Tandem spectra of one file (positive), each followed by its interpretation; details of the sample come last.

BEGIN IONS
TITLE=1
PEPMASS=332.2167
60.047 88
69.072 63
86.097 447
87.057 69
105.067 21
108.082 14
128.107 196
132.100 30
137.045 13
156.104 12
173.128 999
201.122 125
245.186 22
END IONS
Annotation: Tentatively Ser-Ile-Leu, CCC(C)C(NC(=O)C(N)CO)C(=O)NC(CC(C)C)C(=O)O or a related isomer (C15H29N3O5, [M+H]+). Likely class: Carboxylic acids and derivatives. Eluted at 555 s.
Peaks: 173.128 C8H17N2O2+; 128.107 C7H14NO+; 87.057 C3H7N2O+; 86.097 C5H12N+
Possible structures for C15H29N3O5 [M+H]+ (probability): Ser-Ile-Ile, CCC(C)C(NC(=O)C(NC(=O)C(N)CO)C(C)CC)C(=O)O, p=0.16; Ser-Ile-Leu, CCC(C)C(NC(=O)C(N)CO)C(=O)NC(CC(C)C)C(=O)O, p=0.10; Ser-Leu-Leu, CC(C)CC(NC(=O)C(CC(C)C)NC(=O)C(N)CO)C(=O)O, p=0.04; Ser-Leu-Ile, CCC(C)C(NC(=O)C(CC(C)C)NC(=O)C(N)CO)C(=O)O, p=0.04; something else, p=0.66

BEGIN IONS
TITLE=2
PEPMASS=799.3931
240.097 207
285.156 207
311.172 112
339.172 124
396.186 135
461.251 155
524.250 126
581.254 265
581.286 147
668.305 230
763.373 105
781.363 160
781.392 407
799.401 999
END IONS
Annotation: Mass differences fit 2 H2O to 763.373. Eluted at 565 s.

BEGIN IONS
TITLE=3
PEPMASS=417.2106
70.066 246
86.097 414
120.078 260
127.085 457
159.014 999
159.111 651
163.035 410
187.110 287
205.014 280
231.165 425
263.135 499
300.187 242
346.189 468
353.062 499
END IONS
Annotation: By mass alone: 86.097 C5H12N+, 70.066 C4H8N+. Eluted at 547 s.

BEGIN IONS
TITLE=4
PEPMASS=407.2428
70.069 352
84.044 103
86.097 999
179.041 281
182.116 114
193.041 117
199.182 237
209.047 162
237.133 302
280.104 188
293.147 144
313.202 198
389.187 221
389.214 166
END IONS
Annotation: By mass alone: 86.097 C5H12N+, 84.044 C4H6NO+. Eluted at 561 s.

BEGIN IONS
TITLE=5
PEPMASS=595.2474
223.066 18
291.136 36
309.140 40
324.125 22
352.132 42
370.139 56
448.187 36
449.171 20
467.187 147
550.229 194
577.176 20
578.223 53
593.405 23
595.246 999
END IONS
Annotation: Tentative composition C27H36N6NaO8+. Eluted at 566 s.
Peaks: 595.246 precursor; 578.223 C27H33N5NaO8+ loss of NH3; 550.229 C26H33N5NaO7+ loss of CH3NO

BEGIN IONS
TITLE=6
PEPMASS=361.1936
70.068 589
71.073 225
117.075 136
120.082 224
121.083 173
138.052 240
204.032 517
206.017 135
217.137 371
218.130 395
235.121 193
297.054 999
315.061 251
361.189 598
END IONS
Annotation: By mass alone: 120.082 C8H10N+. Eluted at 549 s.

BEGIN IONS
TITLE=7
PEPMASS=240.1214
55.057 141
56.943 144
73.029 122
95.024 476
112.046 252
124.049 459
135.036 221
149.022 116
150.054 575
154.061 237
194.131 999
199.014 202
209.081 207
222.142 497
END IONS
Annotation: Mass differences fit CH5N to 209.081. By mass alone: 73.029 C3H5O2+. Eluted at 553 s.

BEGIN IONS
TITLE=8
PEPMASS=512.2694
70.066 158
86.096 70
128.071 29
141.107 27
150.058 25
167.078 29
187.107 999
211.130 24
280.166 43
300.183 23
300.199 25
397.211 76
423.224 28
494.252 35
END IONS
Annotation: By mass alone: 86.096 C5H12N+, 70.066 C4H8N+. Eluted at 556 s.

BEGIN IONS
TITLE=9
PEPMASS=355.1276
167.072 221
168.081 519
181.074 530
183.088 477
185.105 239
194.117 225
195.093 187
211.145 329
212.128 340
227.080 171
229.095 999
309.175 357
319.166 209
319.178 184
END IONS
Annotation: No annotation. Eluted at 549 s.

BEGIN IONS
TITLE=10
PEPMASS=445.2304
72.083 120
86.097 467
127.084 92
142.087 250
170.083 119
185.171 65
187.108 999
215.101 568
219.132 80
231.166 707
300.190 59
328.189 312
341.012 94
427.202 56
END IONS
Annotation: By mass alone: 142.087 C7H12NO2+, 86.097 C5H12N+. Eluted at 575 s.

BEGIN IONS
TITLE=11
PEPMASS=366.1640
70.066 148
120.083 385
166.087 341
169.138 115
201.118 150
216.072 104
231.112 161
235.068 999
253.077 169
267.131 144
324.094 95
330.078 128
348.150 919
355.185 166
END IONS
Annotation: By mass alone: 70.066 C4H8N+. Eluted at 549 s.

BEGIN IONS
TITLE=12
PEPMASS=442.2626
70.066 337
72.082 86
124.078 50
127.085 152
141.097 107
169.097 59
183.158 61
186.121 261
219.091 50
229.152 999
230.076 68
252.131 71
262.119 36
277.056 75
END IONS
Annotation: By mass alone: 72.082 C4H10N+, 70.066 C4H8N+. Eluted at 548 s.

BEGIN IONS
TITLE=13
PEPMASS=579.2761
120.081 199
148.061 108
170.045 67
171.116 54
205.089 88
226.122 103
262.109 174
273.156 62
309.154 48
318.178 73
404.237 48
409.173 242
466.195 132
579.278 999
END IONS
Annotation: By mass alone: 120.081 C8H10N+. Eluted at 574 s.

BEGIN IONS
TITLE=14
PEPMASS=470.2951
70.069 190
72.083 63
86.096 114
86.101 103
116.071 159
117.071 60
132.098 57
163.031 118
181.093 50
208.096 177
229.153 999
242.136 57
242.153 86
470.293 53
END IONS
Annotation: Tentative composition C22H40N5O6+. Eluted at 581 s.
Peaks: 470.293 precursor; 242.136 C7H20N3O6+; 181.093 C4H13N4O4+; 117.071 C9H9+; 116.071 C5H10NO2+; 86.096 C5H12N+
Possible structures for C22H39N5O6 [M+H]+ (probability): Gln-Leu-Leu-Pro, CC(C)CC(NC(=O)C(N)CCC(N)=O)C(=O)NC(CC(C)C)C(=O)N1CCCC1C(=O)O, p=0.09; CCC(C)C(NC(=O)C1CCCN1C(=O)C(CCC(N)=O)NC(=O)C(N)CC(C)C)C(=O)O, p=0.05; something else, p=0.86

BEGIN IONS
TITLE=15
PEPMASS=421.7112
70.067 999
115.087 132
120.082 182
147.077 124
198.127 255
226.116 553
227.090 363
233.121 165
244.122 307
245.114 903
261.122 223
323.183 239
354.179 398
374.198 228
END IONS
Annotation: By mass alone: 115.087 C5H11N2O+. Eluted at 570 s.

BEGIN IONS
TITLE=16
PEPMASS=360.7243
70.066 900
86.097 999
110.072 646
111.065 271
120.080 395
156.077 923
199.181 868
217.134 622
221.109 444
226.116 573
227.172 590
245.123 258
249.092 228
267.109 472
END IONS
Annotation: By mass alone: 120.080 C8H10N+, 86.097 C5H12N+, 70.066 C4H8N+. Eluted at 563 s.

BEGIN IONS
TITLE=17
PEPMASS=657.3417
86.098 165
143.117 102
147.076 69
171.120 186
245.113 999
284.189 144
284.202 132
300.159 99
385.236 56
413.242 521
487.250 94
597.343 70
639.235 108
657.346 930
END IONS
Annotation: By mass alone: 147.076 C5H11N2O3+. Eluted at 556 s.

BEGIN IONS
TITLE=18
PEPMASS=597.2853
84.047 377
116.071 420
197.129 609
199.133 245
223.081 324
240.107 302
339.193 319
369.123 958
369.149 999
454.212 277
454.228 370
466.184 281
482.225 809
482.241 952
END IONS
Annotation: By mass alone: 116.071 C5H10NO2+. Eluted at 559 s.

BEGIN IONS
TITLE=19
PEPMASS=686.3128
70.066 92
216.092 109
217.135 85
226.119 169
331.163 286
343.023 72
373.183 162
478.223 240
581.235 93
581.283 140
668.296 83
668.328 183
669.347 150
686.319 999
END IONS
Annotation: By mass alone: 70.066 C4H8N+. Eluted at 582 s.

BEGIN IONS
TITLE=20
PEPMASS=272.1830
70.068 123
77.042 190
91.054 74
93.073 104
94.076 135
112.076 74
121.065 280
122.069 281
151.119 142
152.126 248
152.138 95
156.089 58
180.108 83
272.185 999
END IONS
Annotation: Unassigned. Eluted at 569 s.

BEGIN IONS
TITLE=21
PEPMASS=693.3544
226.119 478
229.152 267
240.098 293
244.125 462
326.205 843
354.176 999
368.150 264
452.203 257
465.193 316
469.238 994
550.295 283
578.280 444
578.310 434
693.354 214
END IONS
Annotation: No confident match or formula. Eluted at 571 s.

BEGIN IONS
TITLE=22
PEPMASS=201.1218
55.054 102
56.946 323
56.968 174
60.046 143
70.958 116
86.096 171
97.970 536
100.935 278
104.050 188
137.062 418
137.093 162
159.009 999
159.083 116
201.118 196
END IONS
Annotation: By mass alone: 86.096 C5H12N+, 55.054 C4H7+. Eluted at 553 s.

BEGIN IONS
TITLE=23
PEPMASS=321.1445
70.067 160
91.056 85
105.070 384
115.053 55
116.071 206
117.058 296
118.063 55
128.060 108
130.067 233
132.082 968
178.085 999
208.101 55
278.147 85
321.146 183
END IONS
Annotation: By mass alone: 132.082 C9H10N+, 116.071 C5H10NO2+, 105.070 C8H9+. Eluted at 564 s.

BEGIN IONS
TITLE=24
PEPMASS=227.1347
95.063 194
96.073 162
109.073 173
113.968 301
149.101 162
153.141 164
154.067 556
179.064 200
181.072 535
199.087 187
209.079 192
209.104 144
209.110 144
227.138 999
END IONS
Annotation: Not annotated. Eluted at 548 s.

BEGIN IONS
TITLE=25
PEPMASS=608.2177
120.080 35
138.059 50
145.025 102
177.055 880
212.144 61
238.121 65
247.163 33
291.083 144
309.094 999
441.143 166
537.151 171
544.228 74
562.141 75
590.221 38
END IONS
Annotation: C25H38NO16+; most likely C25H34O16 as [M+NH4]+. No structure assigned. Eluted at 582 s.

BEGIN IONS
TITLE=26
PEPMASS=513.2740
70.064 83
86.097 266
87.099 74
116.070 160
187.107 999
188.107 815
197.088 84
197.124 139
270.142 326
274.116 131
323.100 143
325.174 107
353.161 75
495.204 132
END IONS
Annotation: By mass alone: 116.070 C5H10NO2+, 86.097 C5H12N+. Eluted at 557 s.

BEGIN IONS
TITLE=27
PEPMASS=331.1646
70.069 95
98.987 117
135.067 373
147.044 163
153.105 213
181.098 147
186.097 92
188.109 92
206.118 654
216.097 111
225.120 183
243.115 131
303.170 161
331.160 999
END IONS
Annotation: Mass differences fit CO to 303.170. Eluted at 562 s.

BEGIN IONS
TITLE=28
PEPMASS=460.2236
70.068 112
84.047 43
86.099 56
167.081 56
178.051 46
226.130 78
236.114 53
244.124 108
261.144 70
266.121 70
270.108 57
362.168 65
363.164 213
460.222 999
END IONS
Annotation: Unknown. Eluted at 580 s.

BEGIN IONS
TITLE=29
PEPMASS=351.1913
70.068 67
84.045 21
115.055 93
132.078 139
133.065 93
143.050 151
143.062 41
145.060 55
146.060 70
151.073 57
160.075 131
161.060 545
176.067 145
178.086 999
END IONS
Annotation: By mass alone: 145.060 C5H9N2O3+, 115.055 C9H7+. Eluted at 569 s.

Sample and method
Source given for the study: vinegar
Acquired on: Agilent 5977B,  TripleTOF5600
Material: commercial vinegar
Dataset: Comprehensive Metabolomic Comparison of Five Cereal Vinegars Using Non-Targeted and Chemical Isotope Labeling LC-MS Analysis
